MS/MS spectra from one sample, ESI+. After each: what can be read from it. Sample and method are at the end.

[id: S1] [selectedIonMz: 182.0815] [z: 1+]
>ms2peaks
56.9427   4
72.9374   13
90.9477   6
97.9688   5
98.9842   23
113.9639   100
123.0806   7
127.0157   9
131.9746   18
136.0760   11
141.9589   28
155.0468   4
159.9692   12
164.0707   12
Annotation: Ion formula probably C9H12NO3+. Some main peaks are unassigned, so the spectrum may be mixed. Retention time: 185 s.

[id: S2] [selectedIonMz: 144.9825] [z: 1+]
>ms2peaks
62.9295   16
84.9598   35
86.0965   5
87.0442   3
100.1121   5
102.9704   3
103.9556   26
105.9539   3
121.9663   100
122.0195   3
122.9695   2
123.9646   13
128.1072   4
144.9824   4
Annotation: Likely inorganic or metal-containing ion. Confidence 0.80. Retention time: 160 s.

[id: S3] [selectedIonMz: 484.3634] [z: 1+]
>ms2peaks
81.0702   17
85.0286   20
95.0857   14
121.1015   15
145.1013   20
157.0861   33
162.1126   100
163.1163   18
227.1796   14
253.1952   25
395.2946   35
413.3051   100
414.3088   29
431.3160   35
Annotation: Ion formula probably C27H50NO6+. Class: Steroids and steroid derivatives. Confidence 0.83. Retention time: 256 s.
Peak formulas, by exact mass: m/z 81.0702 C6H9+; m/z 85.0286 C4H5O2+; m/z 95.0857 C7H11+; m/z 121.1015 C9H13+; m/z 145.1013 C11H13+; m/z 157.0861 C8H13O3+; m/z 162.1126 C7H16NO3+; m/z 227.1796 C17H23+; m/z 253.1952 C19H25+; m/z 395.2946 C27H39O2+ loss of H11NO4; m/z 413.3051 C27H41O3+ loss of H9NO3; m/z 431.3160 C27H43O4+ loss of 2 H2O + NH3

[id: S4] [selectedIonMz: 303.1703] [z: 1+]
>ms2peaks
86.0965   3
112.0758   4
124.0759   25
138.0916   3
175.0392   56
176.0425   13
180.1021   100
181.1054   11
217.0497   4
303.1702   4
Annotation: Ion formula probably C17H23N2O3+. Confidence 0.51. Retention time: 251 s.
Candidates for C17H19NO3 [M+NH4]+, with the chance of each: Piperine, O=C(C=CC=Cc1ccc2c(c1)OCO2)N1CCCCC1: 21%; other: 79%
Peak formulas, by exact mass: m/z 124.0759 C7H10NO+; m/z 175.0392 C10H7O3+; m/z 180.1021 C10H14NO2+; m/z 303.1702 precursor

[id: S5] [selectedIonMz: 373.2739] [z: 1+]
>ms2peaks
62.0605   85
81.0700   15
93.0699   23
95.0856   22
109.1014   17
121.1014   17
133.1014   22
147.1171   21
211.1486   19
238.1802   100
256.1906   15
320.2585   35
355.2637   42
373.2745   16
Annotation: Composition C24H37O3+; not identified further. Confidence 0.98. Retention time: 214 s.
Peak formulas, by exact mass: m/z 81.0700 C6H9+; m/z 93.0699 C7H9+; m/z 95.0856 C7H11+; m/z 109.1014 C8H13+; m/z 121.1014 C9H13+; m/z 133.1014 C10H13+; m/z 147.1171 C11H15+; m/z 211.1486 C16H19+; m/z 355.2637 C24H35O2+ loss of H2O; m/z 373.2745 precursor

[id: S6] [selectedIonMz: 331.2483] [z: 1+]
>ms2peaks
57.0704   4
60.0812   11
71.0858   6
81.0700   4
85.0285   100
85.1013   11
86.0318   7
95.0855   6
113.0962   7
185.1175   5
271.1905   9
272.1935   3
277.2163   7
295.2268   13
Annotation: Likely formula C18H34O5 ([M+H]+, ion C18H35O5+). Confidence 0.86. Retention time: 249 s.
Peak formulas, by exact mass: m/z 71.0858 C5H11+; m/z 85.0285 C4H5O2+; m/z 85.1013 C6H13+; m/z 95.0855 C7H11+; m/z 113.0962 C7H13O+; m/z 185.1175 C10H17O3+; m/z 271.1905 C15H27O4+ loss of C3H8O; m/z 277.2163 C18H29O2+ loss of 3 H2O; m/z 295.2268 C18H31O3+ loss of 2 H2O

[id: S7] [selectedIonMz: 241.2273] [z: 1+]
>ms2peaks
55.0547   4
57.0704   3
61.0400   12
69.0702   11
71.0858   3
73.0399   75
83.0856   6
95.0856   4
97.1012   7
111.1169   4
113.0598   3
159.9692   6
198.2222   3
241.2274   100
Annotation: Likely formula C14H28N2O ([M+H]+, ion C14H29N2O+). Confidence 0.89. Retention time: 252 s.
Candidates for C14H28N2O [M+H]+, with the chance of each: 4-undecylimidazolidin-2-one, CCCCCCCCCCCC1CNC(=O)N1: 8%; 5,5-dipentyl-1,3-diazinan-2-one, CCCCCC1(CCCCC)CNC(=O)NC1: 7%; 4,5,6-tri(propan-2-yl)-1,3-diazepan-2-one, CC(C)C1CNC(=O)NC(C(C)C)C1C(C)C: 4%; CCCCCC1(CCCCC)CCNC(=O)N1 (in silico): 3%; other: 78%
Peak formulas, by exact mass: m/z 55.0547 C4H7+; m/z 57.0704 C4H9+; m/z 69.0702 C5H9+; m/z 73.0399 C2H5N2O+; m/z 83.0856 C6H11+; m/z 95.0856 C7H11+; m/z 97.1012 C7H13+; m/z 111.1169 C8H15+; m/z 198.2222 C13H28N+ loss of HNCO; m/z 241.2274 precursor

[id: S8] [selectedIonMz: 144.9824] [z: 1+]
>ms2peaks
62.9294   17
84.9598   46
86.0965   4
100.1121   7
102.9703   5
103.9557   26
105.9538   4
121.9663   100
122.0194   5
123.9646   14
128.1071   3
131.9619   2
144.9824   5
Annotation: Likely inorganic or metal-containing ion. Confidence 0.80. Retention time: 148 s.

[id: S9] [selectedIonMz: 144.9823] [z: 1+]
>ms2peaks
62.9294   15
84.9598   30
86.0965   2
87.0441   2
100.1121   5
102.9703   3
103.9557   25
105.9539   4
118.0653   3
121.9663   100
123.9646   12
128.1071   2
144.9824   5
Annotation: Likely inorganic or metal-containing ion. Confidence 0.80. Retention time: 186 s.

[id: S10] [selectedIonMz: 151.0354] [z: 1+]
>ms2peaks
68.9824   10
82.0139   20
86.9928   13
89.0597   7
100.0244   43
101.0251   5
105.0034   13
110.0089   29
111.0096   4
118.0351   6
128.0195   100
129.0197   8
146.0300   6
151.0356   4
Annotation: Probably not a sample metabolite as such: magnesium adduct ion, MgC5H7N2O2+. Confidence 0.79. Retention time: 219 s.

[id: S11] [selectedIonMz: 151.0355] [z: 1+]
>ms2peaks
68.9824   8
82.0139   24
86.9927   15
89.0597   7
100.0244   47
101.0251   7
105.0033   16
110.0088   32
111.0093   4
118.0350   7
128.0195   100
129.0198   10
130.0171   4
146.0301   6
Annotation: Probably not a sample metabolite as such: magnesium adduct ion, MgC5H7N2O2+. Confidence 0.79. Retention time: 147 s.

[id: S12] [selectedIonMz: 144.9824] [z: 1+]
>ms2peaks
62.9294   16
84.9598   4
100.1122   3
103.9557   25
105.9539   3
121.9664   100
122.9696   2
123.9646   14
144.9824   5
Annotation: Likely inorganic or metal-containing ion. Confidence 0.80. Retention time: 251 s.

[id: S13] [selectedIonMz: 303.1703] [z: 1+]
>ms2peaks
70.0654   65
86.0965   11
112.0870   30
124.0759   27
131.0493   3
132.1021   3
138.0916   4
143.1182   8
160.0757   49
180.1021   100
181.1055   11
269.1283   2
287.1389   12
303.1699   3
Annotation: Ion formula probably C17H23N2O3+. Confidence 0.70. Retention time: 157 s.
Peak formulas, by exact mass: m/z 70.0654 C4H8N+; m/z 86.0965 C5H12N+; m/z 124.0759 C7H10NO+; m/z 138.0916 C8H12NO+; m/z 143.1182 C7H15N2O+; m/z 160.0757 C10H10NO+; m/z 180.1021 C10H14NO2+; m/z 287.1389 C16H19N2O3+ loss of CH4; m/z 303.1699 precursor

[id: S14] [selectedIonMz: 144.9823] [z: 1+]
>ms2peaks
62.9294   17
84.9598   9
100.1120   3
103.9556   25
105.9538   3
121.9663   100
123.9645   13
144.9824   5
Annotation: Likely inorganic or metal-containing ion. Confidence 0.80. Retention time: 229 s.

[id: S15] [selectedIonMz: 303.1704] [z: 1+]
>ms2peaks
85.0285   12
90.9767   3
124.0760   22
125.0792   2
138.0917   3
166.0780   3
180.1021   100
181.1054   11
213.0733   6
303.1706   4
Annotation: Ion formula probably C17H23N2O3+. Confidence 0.53. Retention time: 222 s.
Peak formulas, by exact mass: m/z 85.0285 C4H5O2+; m/z 124.0760 C7H10NO+; m/z 180.1021 C10H14NO2+; m/z 303.1706 precursor

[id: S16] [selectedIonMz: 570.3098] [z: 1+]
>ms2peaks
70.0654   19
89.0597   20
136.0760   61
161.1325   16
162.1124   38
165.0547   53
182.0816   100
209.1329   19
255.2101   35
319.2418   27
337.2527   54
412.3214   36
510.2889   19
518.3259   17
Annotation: Likely formula C29H47NO8S ([M+H]+, ion C29H48NO8S+). A better scan would help confirm this. Confidence 0.83. Retention time: 222 s.
Peak formulas, by exact mass: m/z 70.0654 C4H8N+; m/z 136.0760 C8H10NO+; m/z 161.1325 C12H17+; m/z 162.1124 C7H16NO3+; m/z 165.0547 C9H9O3+; m/z 182.0816 C9H12NO3+; m/z 209.1329 C16H17+; m/z 255.2101 C19H27+; m/z 337.2527 C24H33O+; m/z 412.3214 C27H42NO2+; m/z 510.2889 C27H44NO6S+ loss of C2H4O2

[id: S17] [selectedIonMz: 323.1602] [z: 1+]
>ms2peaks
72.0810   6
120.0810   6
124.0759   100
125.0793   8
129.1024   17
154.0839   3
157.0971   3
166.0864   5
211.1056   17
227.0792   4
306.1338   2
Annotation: Ion formula probably C16H23N2O5+. A better scan would help confirm this. Confidence 0.79. Retention time: 148 s.
Peak formulas, by exact mass: m/z 72.0810 C4H10N+; m/z 120.0810 C8H10N+; m/z 124.0759 C7H10NO+; m/z 129.1024 C6H13N2O+; m/z 166.0864 C9H12NO2+

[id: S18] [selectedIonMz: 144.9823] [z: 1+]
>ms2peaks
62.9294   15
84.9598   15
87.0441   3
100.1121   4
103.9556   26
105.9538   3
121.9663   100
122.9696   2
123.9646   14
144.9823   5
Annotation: Likely inorganic or metal-containing ion. Confidence 0.80. Retention time: 207 s.

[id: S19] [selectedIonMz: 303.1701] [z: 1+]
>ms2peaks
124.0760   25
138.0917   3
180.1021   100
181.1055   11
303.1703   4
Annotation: Ion formula probably C17H23N2O3+. Confidence 0.53. Retention time: 193 s.
Peak formulas, by exact mass: m/z 124.0760 C7H10NO+; m/z 180.1021 C10H14NO2+; m/z 303.1703 precursor

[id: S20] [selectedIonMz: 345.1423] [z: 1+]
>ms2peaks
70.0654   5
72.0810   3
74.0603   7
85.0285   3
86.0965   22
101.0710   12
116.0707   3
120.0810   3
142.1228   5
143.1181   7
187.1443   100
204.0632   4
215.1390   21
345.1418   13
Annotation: Likely formula C16H22N2O5 ([M+Na]+, ion C16H22N2NaO5+). This ion alone may not settle the call. Confidence 0.71. Retention time: 149 s.
Peak formulas, by exact mass: m/z 70.0654 C4H8N+; m/z 74.0603 C3H8NO+; m/z 86.0965 C5H12N+; m/z 101.0710 C4H9N2O+; m/z 142.1228 C8H16NO+; m/z 143.1181 C7H15N2O+; m/z 187.1443 C9H19N2O2+; m/z 215.1390 C10H19N2O3+; m/z 345.1418 precursor

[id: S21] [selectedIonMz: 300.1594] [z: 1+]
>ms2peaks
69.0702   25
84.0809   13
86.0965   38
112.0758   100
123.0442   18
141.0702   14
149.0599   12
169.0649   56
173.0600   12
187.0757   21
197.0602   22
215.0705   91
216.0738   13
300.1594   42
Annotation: Tentatively O=C(C=CC=CC=Cc1ccc(O)c(O)c1)N1CCCCC1 (C18H21NO3, [M+H]+). Confidence 0.56. Retention time: 242 s.
Candidates for C18H21NO3 [M+H]+, with the chance of each: O=C(C=CC=CC=Cc1ccc(O)c(O)c1)N1CCCCC1: 56%; other: 44%
Peak formulas, by exact mass: m/z 69.0702 C5H9+; m/z 84.0809 C5H10N+; m/z 86.0965 C5H12N+; m/z 112.0758 C6H10NO+; m/z 123.0442 C7H7O2+; m/z 141.0702 C11H9+; m/z 149.0599 C9H9O2+; m/z 169.0649 C12H9O+; m/z 173.0600 C11H9O2+; m/z 187.0757 C12H11O2+; m/z 197.0602 C13H9O2+; m/z 215.0705 C13H11O3+ loss of C5H11N; m/z 300.1594 precursor

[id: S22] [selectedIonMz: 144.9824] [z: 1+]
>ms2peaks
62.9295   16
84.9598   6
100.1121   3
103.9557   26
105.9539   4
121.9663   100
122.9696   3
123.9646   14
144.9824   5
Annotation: Likely inorganic or metal-containing ion. Confidence 0.80. Retention time: 240 s.

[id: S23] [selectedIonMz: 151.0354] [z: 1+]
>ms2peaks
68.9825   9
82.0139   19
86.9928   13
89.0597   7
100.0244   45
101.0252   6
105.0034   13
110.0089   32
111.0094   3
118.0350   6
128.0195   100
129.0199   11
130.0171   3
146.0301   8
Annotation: Probably not a sample metabolite as such: magnesium adduct ion, MgC5H7N2O2+. Confidence 0.79. Retention time: 184 s.

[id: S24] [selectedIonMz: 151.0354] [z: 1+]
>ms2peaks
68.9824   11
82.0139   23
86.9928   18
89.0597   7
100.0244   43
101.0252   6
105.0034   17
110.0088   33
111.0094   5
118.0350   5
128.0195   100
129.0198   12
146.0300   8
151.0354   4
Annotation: Probably not a sample metabolite as such: magnesium adduct ion, MgC5H7N2O2+. Confidence 0.79. Retention time: 245 s.

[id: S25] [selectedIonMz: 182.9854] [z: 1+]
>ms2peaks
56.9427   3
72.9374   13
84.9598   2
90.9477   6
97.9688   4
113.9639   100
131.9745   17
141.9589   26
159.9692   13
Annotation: Likely inorganic or metal-containing ion. Confidence 0.80. Retention time: 252 s.

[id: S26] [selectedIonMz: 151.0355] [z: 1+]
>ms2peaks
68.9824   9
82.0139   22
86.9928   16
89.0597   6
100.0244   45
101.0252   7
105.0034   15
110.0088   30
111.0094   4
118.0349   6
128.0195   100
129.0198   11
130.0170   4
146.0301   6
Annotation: Probably not a sample metabolite as such: magnesium adduct ion, MgC5H7N2O2+. Confidence 0.79. Retention time: 169 s.

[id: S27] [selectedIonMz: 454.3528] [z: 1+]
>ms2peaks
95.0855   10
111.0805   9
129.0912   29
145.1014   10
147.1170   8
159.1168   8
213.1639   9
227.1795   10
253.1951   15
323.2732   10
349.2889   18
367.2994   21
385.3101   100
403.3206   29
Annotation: Ion formula probably C26H48NO5+. Retention time: 249 s.

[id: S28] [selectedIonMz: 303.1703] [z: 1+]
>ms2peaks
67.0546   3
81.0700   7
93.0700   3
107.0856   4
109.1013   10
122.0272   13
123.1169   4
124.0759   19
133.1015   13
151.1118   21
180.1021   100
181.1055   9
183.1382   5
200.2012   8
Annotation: Ion formula probably C17H23N2O3+. Confidence 0.53. Retention time: 209 s.
Peak formulas, by exact mass: m/z 81.0700 C6H9+; m/z 109.1013 C8H13+; m/z 123.1169 C9H15+; m/z 124.0759 C7H10NO+; m/z 133.1015 C10H13+; m/z 151.1118 C10H15O+; m/z 180.1021 C10H14NO2+; m/z 183.1382 C11H19O2+

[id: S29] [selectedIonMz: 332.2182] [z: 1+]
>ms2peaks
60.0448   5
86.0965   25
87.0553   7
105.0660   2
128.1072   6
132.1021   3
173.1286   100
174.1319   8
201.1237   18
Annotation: Tentatively Ser-Ile-Leu, CCC(C)C(NC(=O)C(N)CO)C(=O)NC(CC(C)C)C(=O)O or a related isomer (C15H29N3O5, [M+H]+). Class: Carboxylic acids and derivatives. Confidence 0.51. Retention time: 151 s.
Candidates for C15H29N3O5 [M+H]+, with the chance of each: Ser-Ile-Ile, CCC(C)C(NC(=O)C(NC(=O)C(N)CO)C(C)CC)C(=O)O: 16%; Ser-Ile-Leu, CCC(C)C(NC(=O)C(N)CO)C(=O)NC(CC(C)C)C(=O)O: 10%; Ser-Leu-Leu, CC(C)CC(NC(=O)C(CC(C)C)NC(=O)C(N)CO)C(=O)O: 4%; Ser-Leu-Ile, CCC(C)C(NC(=O)C(CC(C)C)NC(=O)C(N)CO)C(=O)O: 4%; other: 66%
Peak formulas, by exact mass: m/z 60.0448 C2H6NO+; m/z 86.0965 C5H12N+; m/z 87.0553 C3H7N2O+; m/z 128.1072 C7H14NO+; m/z 173.1286 C8H17N2O2+; m/z 201.1237 C9H17N2O3+

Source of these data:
Sample origin: Homo sapiens
Acquired on: Q Exactive
Study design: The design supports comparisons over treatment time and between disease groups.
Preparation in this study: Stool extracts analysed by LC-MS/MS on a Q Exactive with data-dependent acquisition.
Sample metadata: material: feces; time: week 2; clinical group: ulcerative colitis
Study: Untargeted Metabolomics Samples UCSD
MassIVE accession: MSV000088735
